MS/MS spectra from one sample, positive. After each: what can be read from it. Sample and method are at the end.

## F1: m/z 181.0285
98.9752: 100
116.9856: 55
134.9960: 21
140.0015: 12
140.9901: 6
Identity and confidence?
Probably not a sample metabolite as such: calcium adduct ion, CaC6H9N2O2+. Retention time: 22 s.

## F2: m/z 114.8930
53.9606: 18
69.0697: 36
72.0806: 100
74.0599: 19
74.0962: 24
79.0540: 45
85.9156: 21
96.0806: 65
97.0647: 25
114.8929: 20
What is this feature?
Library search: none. No confident formula. Retention time: 23 s.

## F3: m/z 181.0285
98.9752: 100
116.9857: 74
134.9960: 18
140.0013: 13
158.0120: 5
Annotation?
Probably not a sample metabolite as such: calcium adduct ion, CaC6H9N2O2+. Retention time: 33 s.

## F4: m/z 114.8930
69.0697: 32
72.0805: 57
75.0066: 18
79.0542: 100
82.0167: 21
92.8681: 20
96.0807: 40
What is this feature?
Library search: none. No confident formula. Retention time: 33 s.

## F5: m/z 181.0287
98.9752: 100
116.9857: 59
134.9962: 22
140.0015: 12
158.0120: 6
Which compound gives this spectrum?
Probably not a sample metabolite as such: calcium adduct ion, CaC6H9N2O2+. Retention time: 38 s.

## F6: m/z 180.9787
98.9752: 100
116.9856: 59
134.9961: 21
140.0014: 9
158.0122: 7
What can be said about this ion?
Likely inorganic or metal-containing ion. Retention time: 41 s.

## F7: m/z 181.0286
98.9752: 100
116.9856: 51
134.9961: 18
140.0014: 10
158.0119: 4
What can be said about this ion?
Probably not a sample metabolite as such: calcium adduct ion, CaC6H9N2O2+. Retention time: 43 s.

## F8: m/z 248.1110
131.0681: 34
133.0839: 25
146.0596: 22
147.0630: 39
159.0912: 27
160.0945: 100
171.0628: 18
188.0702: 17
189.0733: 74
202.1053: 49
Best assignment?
The ion is C13H15N2O3+. What was isolated is the M+1 isotope of that ion. Retention time: 43 s.

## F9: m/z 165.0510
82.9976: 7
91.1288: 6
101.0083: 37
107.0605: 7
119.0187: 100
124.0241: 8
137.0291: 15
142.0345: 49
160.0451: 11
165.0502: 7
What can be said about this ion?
Probably not a sample metabolite as such: magnesium adduct ion, MgC6H9N2O2+. Retention time: 45 s.

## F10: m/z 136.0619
75.0350: 6
119.0348: 25 C5H3N4+ loss of NH3
136.0614: 100 precursor
Annotation?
The ion is C5H6N5+. This scan alone may not settle the call. Retention time: 47 s.

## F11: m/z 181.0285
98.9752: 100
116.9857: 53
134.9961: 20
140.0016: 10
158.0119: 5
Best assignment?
Probably not a sample metabolite as such: calcium adduct ion, CaC6H9N2O2+. Retention time: 48 s.

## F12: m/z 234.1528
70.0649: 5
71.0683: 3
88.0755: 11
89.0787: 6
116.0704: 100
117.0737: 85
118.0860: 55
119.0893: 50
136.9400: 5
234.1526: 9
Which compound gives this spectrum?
The ion is C10H21N2O4+. What was isolated is the M+1 isotope of that ion. Retention time: 48 s.

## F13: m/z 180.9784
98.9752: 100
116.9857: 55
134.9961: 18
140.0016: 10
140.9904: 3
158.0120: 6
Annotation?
Likely inorganic or metal-containing ion. Retention time: 50 s.

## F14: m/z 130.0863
69.8836: 7
71.0601: 18
72.9835: 6
84.0805: 9 C5H10N+ loss of CH2O2
85.0520: 24
86.0598: 17 C4H8NO+ loss of C2H4O
100.0755: 6 C5H10NO+ loss of CH2O
112.0754: 21 C6H10NO+ loss of H2O
130.0859: 100 precursor
Annotation?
C6H12NO2+; most likely C6H11NO2 as [M+H]+. No structure assigned. Retention time: 52 s.
Possible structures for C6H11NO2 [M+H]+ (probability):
  Nipecotic acid, O=C(O)C1CCCNC1: 13%
  3-hydroxy-1-methylcyclobutane-1-carboxamide, CC1(C(N)=O)CC(O)C1: 7%
  OCCN1C=COCC1 (in silico): 4%
  something else: 76%

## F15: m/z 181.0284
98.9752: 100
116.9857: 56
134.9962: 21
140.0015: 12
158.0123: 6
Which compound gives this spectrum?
Probably not a sample metabolite as such: calcium adduct ion, CaC6H9N2O2+. Retention time: 53 s.

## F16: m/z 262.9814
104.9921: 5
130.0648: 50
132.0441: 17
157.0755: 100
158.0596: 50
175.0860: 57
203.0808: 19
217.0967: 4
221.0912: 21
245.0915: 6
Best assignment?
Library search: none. No confident formula. Retention time: 54 s.

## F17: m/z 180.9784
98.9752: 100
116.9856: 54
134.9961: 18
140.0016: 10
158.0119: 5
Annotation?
Likely inorganic or metal-containing ion. Retention time: 56 s.

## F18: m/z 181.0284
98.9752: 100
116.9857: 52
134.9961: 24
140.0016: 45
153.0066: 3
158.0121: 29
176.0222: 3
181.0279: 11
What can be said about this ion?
Probably not a sample metabolite as such: calcium adduct ion, CaC6H9N2O2+. Retention time: 58 s.

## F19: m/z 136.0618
91.0538: 8
119.0351: 32 C5H3N4+ loss of NH3
136.0613: 100 precursor
What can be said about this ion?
The ion is C5H6N5+. This scan alone may not settle the call. Retention time: 65 s.

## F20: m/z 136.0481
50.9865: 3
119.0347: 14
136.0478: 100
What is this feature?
The ion is C4H7N3NaO+. This ion alone may not settle the call. Retention time: 65 s.

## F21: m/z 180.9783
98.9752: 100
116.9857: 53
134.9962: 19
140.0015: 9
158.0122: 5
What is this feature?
Likely inorganic or metal-containing ion. Retention time: 66 s.

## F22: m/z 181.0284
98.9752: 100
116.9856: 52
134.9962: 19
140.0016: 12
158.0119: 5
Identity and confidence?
Probably not a sample metabolite as such: calcium adduct ion, CaC6H9N2O2+. Retention time: 69 s.

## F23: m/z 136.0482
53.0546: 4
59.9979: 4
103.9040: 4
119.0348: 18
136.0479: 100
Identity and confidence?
The ion is C4H7N3NaO+. This ion alone may not settle the call. Retention time: 71 s.

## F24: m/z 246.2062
73.0282: 16 C3H5O2+
84.0807: 6 C5H10N+ tetrahydropyridinium (piperidine type)
85.0645: 17 C5H9O+
100.0844: 6
102.0912: 100 C5H12NO+
112.8953: 7
114.8932: 6
132.0671: 6
160.0138: 7
246.2055: 84 precursor
Identity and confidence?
Likely CC1(C)CC(OCCO)CC(C)(C)N1CCO (C13H27NO3, [M+H]+). Retention time: 72 s.
Possible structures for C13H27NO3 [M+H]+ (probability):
  CC1(C)CC(OCCO)CC(C)(C)N1CCO: 70%
  1,3-bis(2-hydroxyethyl)-2,2,6,6-tetramethylpiperidin-4-ol, CC1(C)CC(O)C(CCO)C(C)(C)N1CCO: 3%
  something else: 27%

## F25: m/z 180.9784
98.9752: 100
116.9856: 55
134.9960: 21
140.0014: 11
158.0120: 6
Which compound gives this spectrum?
Likely inorganic or metal-containing ion. Retention time: 73 s.

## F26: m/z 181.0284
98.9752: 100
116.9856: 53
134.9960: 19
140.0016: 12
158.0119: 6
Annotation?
Probably not a sample metabolite as such: calcium adduct ion, CaC6H9N2O2+. Retention time: 74 s.

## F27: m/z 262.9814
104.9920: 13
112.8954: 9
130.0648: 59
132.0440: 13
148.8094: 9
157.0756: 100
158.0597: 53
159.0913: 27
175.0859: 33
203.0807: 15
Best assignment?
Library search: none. No confident formula. Retention time: 76 s.

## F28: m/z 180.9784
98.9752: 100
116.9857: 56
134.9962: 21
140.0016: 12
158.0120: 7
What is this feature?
Likely inorganic or metal-containing ion. Retention time: 79 s.

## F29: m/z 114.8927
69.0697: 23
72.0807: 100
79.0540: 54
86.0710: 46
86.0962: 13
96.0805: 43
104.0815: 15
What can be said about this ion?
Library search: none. No confident formula. Retention time: 79 s.

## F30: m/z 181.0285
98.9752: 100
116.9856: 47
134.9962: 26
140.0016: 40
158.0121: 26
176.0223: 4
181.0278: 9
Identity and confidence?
Probably not a sample metabolite as such: calcium adduct ion, CaC6H9N2O2+. Retention time: 79 s.

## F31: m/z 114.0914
69.0697: 5 C5H9+ loss of CH3NO
79.0541: 11 C6H7+ loss of H2O + NH3
86.0711: 6
96.0807: 8 C6H10N+ loss of H2O
97.0646: 4 C6H9O+ loss of NH3
104.0816: 2
114.0911: 100 precursor
What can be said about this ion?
Tentatively Caprolactam, OC1=NCCCCC1 (C6H11NO, [M+H]+). Retention time: 80 s.
Possible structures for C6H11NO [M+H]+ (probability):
  Caprolactam, OC1=NCCCCC1: 69%
  something else: 31%

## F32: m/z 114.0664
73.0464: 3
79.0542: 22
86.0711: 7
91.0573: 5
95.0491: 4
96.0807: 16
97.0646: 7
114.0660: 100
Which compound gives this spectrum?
Ion formula probably C4H8N3O+. Retention time: 81 s.

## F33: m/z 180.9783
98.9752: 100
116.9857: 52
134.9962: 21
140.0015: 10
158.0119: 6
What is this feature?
Likely inorganic or metal-containing ion. Retention time: 84 s.

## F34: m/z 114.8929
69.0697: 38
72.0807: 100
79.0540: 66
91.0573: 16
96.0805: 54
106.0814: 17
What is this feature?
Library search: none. No confident formula. Retention time: 84 s.

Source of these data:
Acquired on: Thermo Fusion
Method: positive ion mode
Run type: standard
Material: metabolite standards
Dataset: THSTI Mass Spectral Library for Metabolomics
